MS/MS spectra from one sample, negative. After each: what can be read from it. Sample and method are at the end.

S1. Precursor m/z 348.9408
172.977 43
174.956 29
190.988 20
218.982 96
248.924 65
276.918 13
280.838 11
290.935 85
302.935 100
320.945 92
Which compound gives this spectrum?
Reads as inorganic or metal-containing ion. Energy setting: 25.

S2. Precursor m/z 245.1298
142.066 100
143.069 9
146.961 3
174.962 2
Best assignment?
Ion C14H17N2O2-, likely [M-H]- of C14H18N2O2; structure open. Energy setting: 30.
Annotated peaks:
  142.066 C10H8N-

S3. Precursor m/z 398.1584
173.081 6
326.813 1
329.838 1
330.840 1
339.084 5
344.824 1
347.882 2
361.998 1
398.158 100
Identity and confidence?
Neutral losses: C3H9N to 339.084. Candidate ion formulas, none certain: C15H29NO9P- (score 0.59, explains 43%). If C15H29NO9P-: fragments: 339.084 C12H20O9P-, 173.081 C8H13O4-. Energy setting: 10.

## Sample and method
Species named by the depositors: Homo sapiens
Title: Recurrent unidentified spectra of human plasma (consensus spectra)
